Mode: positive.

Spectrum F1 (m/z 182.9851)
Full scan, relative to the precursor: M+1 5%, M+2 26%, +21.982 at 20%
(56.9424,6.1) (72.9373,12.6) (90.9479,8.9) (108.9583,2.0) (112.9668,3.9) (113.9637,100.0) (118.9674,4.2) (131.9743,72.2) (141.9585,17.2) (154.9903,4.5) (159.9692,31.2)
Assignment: Reads as inorganic or metal-containing ion. RT = 38.3 min Collision energy 25.

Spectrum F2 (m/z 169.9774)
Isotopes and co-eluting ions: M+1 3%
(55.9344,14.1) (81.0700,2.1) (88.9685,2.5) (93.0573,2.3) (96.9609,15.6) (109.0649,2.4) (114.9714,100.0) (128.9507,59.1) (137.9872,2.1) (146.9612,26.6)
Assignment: Reads as inorganic or metal-containing ion. RT = 38.3 min Collision energy 25.

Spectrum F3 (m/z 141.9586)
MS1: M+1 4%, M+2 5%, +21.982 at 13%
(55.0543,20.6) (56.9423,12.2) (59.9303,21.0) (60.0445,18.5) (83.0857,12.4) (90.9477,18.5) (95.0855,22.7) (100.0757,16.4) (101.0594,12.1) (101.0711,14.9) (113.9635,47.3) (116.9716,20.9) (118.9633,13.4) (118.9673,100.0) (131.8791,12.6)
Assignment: Reads as inorganic or metal-containing ion. RT = 38.4 min Collision energy 25.

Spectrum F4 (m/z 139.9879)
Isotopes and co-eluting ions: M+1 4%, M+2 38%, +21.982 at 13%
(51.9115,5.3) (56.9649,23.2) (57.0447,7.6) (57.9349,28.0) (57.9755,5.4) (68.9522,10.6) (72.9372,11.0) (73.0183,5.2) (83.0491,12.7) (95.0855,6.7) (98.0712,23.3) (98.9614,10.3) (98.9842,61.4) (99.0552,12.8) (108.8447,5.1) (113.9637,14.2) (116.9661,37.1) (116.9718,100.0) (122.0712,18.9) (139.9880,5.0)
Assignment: Reads as inorganic or metal-containing ion. RT = 38.5 min Collision energy 25.

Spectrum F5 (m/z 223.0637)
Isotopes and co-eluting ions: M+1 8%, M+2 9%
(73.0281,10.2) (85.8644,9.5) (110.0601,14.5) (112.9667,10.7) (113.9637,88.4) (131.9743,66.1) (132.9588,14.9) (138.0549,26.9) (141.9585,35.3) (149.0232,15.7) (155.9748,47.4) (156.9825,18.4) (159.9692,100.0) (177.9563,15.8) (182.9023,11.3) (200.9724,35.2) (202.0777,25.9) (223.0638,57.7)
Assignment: Low-mass fragments fit 110.0601 C6H8NO+, 73.0281 C3H5O2+. RT = 38.5 min Collision energy 25.

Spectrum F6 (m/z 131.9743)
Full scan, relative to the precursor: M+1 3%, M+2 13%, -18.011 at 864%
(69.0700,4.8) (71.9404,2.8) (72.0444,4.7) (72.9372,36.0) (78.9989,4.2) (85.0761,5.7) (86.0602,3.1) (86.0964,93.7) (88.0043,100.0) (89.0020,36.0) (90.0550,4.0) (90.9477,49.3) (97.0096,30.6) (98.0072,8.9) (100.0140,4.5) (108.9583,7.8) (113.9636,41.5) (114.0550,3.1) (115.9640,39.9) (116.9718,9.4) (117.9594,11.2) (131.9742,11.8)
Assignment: Mass differences fit H2O to 113.9636. RT = 38.6 min Collision energy 25.

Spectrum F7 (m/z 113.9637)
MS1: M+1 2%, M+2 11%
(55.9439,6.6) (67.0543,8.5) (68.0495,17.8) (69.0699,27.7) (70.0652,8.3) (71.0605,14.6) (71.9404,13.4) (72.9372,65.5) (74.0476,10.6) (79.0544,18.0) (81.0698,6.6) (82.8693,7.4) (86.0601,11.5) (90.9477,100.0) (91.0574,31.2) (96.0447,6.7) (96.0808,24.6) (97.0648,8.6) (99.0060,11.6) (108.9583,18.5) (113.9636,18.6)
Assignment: Unassigned. RT = 38.6 min Collision energy 25.

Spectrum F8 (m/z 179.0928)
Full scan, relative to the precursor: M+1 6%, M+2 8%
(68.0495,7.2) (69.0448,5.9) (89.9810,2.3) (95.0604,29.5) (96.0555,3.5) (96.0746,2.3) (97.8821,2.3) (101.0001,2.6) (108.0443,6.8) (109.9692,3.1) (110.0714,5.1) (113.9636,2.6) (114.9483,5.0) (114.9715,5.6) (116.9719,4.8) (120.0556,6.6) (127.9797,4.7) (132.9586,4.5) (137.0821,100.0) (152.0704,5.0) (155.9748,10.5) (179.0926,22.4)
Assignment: Tentative composition C8H11N4O+. RT = 38.6 min Collision energy 25.
Fragment ions: 68.0495 C4H6N+ loss of C4H5N3O | 69.0448 C3H5N2+ loss of C5H6N2O | 95.0604 C5H7N2+ loss of C3H4N2O | 108.0443 C6H6NO+ loss of C2H5N3 | 110.0714 C5H8N3+ loss of C3H3NO | 120.0556 C6H6N3+ loss of C2H5NO | 137.0821 C6H9N4+ loss of C2H2O | 179.0926 precursor

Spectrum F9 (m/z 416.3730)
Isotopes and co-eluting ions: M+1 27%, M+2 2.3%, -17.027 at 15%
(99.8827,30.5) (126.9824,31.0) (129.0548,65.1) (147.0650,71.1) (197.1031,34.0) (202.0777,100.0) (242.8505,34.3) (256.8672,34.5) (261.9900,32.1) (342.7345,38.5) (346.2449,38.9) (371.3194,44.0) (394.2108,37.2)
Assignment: Tentative composition C24H50NO4+. Some main peaks are unassigned, so the spectrum may be mixed. RT = 38.6 min Collision energy 25.

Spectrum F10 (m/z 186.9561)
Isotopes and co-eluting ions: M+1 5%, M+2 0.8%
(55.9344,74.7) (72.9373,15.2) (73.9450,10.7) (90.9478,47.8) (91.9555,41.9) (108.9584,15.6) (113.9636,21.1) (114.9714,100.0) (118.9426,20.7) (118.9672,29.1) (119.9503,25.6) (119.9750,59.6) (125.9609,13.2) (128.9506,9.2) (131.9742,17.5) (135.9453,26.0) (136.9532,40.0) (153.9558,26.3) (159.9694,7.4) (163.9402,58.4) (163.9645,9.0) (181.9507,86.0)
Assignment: Reads as inorganic or metal-containing ion. RT = 38.7 min Collision energy 25.

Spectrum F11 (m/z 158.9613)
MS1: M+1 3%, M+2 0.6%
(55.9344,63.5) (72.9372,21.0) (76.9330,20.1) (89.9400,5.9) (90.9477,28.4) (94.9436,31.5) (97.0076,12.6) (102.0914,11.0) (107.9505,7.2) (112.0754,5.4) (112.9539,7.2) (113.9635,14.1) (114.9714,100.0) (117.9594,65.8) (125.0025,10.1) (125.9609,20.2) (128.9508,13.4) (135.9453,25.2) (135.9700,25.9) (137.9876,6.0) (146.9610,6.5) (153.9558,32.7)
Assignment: Reads as inorganic or metal-containing ion. RT = 38.7 min Collision energy 25.

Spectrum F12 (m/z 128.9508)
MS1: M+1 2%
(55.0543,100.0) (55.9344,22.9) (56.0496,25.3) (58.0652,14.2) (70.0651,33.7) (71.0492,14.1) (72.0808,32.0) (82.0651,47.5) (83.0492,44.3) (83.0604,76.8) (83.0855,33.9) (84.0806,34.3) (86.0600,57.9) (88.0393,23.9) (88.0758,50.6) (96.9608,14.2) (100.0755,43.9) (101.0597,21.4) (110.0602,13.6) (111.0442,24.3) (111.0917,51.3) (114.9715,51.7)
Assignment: Not annotated. RT = 38.8 min Collision energy 25.

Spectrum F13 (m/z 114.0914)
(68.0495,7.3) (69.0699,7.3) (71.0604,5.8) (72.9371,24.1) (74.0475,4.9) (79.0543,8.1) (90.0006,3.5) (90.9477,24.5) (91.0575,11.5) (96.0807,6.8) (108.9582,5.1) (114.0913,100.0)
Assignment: Likely formula C6H11NO ([M+H]+, ion C6H12NO+). The spectrum may be mixed. RT = 38.8 min Collision energy 25.

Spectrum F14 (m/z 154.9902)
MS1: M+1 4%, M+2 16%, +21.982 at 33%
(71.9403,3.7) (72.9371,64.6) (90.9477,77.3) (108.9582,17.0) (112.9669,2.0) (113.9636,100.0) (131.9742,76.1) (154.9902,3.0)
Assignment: Reads as inorganic or metal-containing ion. RT = 38.9 min Collision energy 25.

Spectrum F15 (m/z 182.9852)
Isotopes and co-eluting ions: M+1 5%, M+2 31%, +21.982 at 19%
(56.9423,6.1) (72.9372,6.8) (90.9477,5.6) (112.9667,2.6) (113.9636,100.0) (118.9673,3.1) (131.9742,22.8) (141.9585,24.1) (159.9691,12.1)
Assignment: Reads as inorganic or metal-containing ion. RT = 38.9 min Collision energy 25.

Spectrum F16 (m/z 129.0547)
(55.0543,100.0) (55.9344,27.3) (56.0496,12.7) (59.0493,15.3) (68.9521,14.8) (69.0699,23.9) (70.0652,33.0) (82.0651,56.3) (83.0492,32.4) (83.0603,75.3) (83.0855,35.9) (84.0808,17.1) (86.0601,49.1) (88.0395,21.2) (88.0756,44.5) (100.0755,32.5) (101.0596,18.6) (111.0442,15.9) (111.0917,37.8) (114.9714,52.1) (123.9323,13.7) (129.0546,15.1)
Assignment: Mass differences fit CH2O2 to 83.0492, C2H2O3 to 55.0543. Low-mass fragments fit 111.0442 C6H7O2+, 101.0596 C5H9O2+, 88.0395 C3H6NO2+, 83.0603 C4H7N2+, 83.0492 C5H7O+, 69.0699 C5H9+, 59.0493 C3H7O+, 56.0496 C3H6N+, 55.0543 C4H7+. The spectrum may be mixed. RT = 38.9 min Collision energy 25.

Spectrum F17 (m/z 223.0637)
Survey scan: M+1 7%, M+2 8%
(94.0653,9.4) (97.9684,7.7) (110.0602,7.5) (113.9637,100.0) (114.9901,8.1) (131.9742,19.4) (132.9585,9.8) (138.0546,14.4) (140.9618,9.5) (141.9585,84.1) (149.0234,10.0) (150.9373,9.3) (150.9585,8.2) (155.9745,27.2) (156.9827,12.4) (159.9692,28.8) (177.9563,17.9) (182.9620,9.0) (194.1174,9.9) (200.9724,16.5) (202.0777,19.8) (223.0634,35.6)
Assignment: Low-mass fragments fit 110.0602 C6H8NO+, 94.0653 C6H8N+. RT = 38.9 min Collision energy 25.

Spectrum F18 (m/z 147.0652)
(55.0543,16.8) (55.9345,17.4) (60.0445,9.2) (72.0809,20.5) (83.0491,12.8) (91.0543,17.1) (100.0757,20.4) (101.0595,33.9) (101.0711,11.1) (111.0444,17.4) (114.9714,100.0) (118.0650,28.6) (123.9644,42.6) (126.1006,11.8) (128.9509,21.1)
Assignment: Ion formula C6H11O4+; adduct and structure open. Some main peaks are unassigned, so the spectrum may be mixed. The spectrum may be mixed. RT = 39.1 min Collision energy 25.

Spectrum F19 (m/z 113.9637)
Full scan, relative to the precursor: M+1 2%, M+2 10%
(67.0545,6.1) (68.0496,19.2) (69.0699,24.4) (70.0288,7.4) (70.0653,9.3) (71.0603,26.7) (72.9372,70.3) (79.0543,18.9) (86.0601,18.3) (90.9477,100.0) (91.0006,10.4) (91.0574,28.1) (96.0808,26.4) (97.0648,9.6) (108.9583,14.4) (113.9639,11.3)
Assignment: Unknown. RT = 39.2 min Collision energy 25.

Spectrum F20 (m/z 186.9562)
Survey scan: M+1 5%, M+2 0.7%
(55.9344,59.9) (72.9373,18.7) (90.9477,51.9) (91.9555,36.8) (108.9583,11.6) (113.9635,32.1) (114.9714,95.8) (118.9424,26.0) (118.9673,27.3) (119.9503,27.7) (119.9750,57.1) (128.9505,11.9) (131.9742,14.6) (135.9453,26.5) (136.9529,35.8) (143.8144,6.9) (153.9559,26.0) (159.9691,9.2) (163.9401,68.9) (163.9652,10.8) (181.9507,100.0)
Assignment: Reads as inorganic or metal-containing ion. RT = 39.2 min Collision energy 25.

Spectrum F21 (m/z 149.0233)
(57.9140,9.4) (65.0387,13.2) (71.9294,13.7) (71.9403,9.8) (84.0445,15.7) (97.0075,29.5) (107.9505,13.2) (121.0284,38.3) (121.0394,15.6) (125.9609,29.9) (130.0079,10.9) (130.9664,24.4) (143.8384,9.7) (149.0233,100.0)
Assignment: Ion formula C8H5O3+; adduct and structure open. The spectrum may be mixed. RT = 39.3 min Collision energy 25.

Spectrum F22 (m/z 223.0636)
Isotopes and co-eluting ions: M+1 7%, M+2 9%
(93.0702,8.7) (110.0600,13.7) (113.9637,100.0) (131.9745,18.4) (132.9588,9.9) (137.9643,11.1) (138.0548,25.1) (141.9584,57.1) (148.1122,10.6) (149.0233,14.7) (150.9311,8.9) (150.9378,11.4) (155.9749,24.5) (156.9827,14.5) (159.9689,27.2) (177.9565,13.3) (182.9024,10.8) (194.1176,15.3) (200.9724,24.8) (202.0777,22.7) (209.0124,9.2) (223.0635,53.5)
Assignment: Low-mass fragments fit 110.0600 C6H8NO+, 93.0702 C7H9+. RT = 39.4 min Collision energy 25.

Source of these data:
Sample origin: Homo sapiens
Mass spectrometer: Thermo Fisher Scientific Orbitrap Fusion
Study design: The study asks whether maternal vitamin D status relates to neuroactive metabolites in breast milk and in the stool of breastfed infants. Three mother-infant dyads with sufficient and three with deficient maternal serum vitamin D were compared by untargeted LC-MS/MS of milk and stool.
Extract: methanol
Clinical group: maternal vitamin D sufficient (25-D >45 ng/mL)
Material: infant stool
Sample: chromatography: Reversed phase; Phenomenex Luna C18 (100 mm x 1 mm, 3-micron, 100 angstrom Pore); vitamin d status: High
Dataset: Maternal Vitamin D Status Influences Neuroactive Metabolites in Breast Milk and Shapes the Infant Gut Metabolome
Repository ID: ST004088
